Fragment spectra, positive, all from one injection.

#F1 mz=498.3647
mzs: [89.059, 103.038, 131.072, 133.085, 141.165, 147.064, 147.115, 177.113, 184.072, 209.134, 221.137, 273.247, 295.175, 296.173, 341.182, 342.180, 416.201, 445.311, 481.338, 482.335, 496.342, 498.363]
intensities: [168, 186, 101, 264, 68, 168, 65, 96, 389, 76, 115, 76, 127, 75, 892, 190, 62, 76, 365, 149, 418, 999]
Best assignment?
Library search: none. No formula scored well. Losses from the precursor: NH3 to 481.338. Low-mass fragments fit 103.038 C4H7O3+, 89.059 C4H9O2+. Often a marker: 89.059 (polyethylene glycol unit); isomers are possible. Elutes at 361 s.

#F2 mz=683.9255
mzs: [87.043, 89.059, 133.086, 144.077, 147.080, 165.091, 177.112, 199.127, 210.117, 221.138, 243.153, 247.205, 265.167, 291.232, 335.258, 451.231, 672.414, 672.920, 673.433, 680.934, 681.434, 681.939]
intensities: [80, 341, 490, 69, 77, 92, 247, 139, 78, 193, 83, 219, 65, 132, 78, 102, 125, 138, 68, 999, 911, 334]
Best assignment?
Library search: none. No formula scored well. Low-mass fragments fit 165.091 C10H13O2+, 89.059 C4H9O2+. Often a marker: 89.059 (polyethylene glycol unit); isomers are possible. Elutes at 379 s.

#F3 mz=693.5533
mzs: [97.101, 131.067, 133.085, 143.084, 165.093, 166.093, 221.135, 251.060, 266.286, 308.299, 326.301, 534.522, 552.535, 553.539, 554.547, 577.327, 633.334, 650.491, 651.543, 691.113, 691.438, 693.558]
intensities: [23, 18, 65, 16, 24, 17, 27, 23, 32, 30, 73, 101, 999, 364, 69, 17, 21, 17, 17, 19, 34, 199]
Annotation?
Likely the lipid PE-Cer 35:0;O3 (C37H77N2O7P, [M+H]+). Confidence 0.89. Elutes at 403 s.
Annotated peaks: 534.522 = C35H68NO2+; 552.535 = C35H70NO3+; 554.547 = C35H72NO3+; 693.558 = precursor

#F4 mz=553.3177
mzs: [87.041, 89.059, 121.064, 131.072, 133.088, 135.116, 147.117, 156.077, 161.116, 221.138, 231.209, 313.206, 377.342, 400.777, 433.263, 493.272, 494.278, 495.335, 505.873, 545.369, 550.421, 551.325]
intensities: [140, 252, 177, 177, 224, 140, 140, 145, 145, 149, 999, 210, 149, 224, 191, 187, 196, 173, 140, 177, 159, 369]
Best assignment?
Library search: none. No formula scored well. Low-mass fragments fit 147.117 C11H15+, 135.116 C10H15+, 89.059 C4H9O2+. Often a marker: 89.059 (polyethylene glycol unit); isomers are possible. Elutes at 405 s.

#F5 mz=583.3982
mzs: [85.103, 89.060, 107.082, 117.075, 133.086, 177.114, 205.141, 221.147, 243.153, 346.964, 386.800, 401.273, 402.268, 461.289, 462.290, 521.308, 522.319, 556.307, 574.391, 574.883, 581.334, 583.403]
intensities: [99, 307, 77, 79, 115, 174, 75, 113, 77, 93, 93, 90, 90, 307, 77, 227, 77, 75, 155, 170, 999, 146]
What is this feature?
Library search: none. No formula scored well. Low-mass fragments fit 133.086 C6H13O3+, 89.060 C4H9O2+. Often a marker: 89.060 (polyethylene glycol unit); isomers are possible. Elutes at 407 s.

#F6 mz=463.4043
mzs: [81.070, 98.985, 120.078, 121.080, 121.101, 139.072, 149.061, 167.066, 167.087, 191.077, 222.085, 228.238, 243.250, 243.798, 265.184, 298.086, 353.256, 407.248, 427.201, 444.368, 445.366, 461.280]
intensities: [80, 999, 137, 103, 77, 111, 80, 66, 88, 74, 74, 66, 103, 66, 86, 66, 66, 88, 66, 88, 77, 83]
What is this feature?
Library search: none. No formula scored well. Low-mass fragments fit 121.101 C9H13+, 81.070 C6H9+. Elutes at 513 s.

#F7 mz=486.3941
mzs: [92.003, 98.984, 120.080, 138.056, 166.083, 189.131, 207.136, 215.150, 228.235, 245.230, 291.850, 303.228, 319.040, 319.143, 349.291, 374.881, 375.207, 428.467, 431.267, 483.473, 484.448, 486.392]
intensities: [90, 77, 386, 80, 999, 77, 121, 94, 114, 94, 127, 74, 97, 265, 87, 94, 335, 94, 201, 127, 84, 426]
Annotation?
Ion C31H52NO3+, likely [M+H]+ of C31H51NO3; structure open. Some main peaks are unassigned, so the spectrum may be mixed. Elutes at 515 s.

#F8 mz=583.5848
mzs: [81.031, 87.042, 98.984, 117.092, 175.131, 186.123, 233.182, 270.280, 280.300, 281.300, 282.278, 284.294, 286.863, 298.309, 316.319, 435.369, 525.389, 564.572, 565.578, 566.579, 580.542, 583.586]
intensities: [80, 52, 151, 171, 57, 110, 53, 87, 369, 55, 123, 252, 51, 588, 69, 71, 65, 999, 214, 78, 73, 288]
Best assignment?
Tentatively the lipid Cer 37:0;O2 (C37H75NO3, [M+H]+). What was isolated is the M+1 isotope of that ion. Confidence 0.69. Elutes at 542 s.

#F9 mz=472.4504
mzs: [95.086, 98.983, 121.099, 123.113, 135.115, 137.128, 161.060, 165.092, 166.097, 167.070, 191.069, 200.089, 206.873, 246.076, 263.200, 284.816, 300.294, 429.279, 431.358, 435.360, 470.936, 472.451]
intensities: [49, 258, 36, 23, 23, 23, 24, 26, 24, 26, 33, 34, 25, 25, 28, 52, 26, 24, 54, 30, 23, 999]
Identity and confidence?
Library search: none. No formula scored well. Low-mass fragments fit 95.086 C7H11+. Elutes at 544 s.

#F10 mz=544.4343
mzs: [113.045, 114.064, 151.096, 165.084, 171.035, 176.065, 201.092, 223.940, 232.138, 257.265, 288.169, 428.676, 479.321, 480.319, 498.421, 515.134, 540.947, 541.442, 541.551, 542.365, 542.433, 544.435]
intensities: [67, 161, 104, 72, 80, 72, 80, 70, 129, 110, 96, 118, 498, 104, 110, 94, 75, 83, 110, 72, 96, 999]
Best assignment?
Best ion formula, uncertain: C34H58NO4+. This scan alone may not settle the call. Some main peaks are unassigned, so the spectrum may be mixed. Elutes at 584 s.

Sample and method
Source: Homo sapiens
Instrument: maXis
Study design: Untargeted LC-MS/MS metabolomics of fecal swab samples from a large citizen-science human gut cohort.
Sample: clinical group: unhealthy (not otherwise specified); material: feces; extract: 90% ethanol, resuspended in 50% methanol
Study: AmericanGut3K dataset
